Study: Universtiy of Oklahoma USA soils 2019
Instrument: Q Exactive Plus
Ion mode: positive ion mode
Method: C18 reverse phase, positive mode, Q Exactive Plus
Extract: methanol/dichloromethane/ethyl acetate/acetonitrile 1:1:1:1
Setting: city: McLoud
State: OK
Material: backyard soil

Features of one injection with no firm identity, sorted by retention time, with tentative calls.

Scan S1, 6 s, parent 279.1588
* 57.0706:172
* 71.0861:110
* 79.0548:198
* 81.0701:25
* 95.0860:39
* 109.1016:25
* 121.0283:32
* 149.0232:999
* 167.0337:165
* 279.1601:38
[M+H]+ of C16H22O4; best candidate, uncertain: MEHP, CCCCC(CC)COC(=O)c1ccccc1C(=O)O. Class: Benzene and substituted derivatives. Confidence 0.65.
Peak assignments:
m/z 57.0706 C4H9+
m/z 71.0861 C5H11+
m/z 79.0548 C6H7+
m/z 149.0232 C8H5O3+
m/z 167.0337 C8H7O4+
m/z 279.1601 C16H23O4+ (precursor)
Structure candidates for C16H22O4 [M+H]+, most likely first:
MEHP, CCCCC(CC)COC(=O)c1ccccc1C(=O)O (0.65)
Octyl hydrogen phthalate, CCCCCCCCOC(=O)c1ccccc1C(=O)O (0.04)
not listed (0.31)

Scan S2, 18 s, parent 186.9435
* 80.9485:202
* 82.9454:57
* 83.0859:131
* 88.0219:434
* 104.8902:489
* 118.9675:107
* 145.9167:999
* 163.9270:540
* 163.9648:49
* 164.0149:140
Likely inorganic or metal-containing ion. Confidence 0.65.

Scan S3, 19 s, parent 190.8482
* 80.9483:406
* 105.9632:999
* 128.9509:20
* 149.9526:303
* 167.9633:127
Likely inorganic or metal-containing ion. Confidence 0.65.

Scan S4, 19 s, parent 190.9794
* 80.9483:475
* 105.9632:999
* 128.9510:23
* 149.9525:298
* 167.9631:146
Likely inorganic or metal-containing ion. Confidence 0.80.

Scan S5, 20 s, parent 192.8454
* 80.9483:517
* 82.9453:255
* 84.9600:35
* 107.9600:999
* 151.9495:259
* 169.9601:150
Likely inorganic or metal-containing ion. Confidence 0.80.

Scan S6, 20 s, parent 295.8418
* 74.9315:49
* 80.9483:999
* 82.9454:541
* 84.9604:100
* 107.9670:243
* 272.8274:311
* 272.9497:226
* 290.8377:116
Likely inorganic or metal-containing ion. Confidence 0.80.

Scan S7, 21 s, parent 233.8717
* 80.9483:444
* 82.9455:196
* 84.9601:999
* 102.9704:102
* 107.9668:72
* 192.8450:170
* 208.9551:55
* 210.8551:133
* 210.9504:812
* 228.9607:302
Likely inorganic or metal-containing ion. Confidence 0.80.

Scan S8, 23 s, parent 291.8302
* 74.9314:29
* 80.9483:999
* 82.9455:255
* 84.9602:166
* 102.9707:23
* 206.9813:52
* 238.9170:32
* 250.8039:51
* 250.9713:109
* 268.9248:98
Likely inorganic or metal-containing ion. Confidence 0.65.

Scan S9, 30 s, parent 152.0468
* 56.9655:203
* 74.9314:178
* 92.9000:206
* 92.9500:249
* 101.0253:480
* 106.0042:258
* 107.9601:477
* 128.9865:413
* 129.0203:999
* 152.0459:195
Losses from the precursor: C2H6O to 106.0042. Formula: undetermined. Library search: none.

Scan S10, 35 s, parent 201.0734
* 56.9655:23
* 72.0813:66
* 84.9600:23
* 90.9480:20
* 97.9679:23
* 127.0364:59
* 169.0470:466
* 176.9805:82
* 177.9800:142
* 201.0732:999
Losses from the precursor: CH4O to 169.0470. Formula: undetermined. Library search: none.

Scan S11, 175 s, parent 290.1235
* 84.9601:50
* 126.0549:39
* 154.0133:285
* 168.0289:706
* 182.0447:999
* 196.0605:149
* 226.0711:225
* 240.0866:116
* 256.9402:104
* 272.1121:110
Tentative formulas, best first: C12H20NO7+ (score 0.82, explains 41%). Top candidate: [M+H]+ of C12H19NO7. If C12H20NO7+: peaks explained: 272.1121 C12H18NO6+, 240.0866 C11H14NO5+, 226.0711 C10H12NO5+, 196.0605 C9H10NO4+, 154.0133 C6H4NO4+. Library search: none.

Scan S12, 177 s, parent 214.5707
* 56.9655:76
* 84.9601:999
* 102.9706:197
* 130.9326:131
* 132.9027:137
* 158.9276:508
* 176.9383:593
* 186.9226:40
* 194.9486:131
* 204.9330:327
Likely inorganic or metal-containing ion. Confidence 0.80.

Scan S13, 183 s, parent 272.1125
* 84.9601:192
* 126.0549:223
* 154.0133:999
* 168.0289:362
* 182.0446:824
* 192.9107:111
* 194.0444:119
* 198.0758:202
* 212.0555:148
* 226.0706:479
Likely metal adduct ion. Confidence 0.50.

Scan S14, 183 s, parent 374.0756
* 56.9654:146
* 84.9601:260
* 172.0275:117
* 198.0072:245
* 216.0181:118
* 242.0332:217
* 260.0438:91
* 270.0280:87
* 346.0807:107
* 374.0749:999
Losses from the precursor: CO to 346.0807, C5H8O4 to 242.0332. Formula: undetermined. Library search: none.

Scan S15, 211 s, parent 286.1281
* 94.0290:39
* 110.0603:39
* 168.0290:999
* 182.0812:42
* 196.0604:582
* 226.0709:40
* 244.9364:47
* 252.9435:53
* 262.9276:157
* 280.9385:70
C13H20NO6+; most likely C13H19NO6 as [M+H]+. No structure assigned. Confidence 0.78.
Peak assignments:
m/z 168.0290 C7H6NO4+
m/z 182.0812 C9H12NO3+
m/z 196.0604 C9H10NO4+ (C4H10O2 lost)
m/z 226.0709 C10H12NO5+ (C3H8O lost)
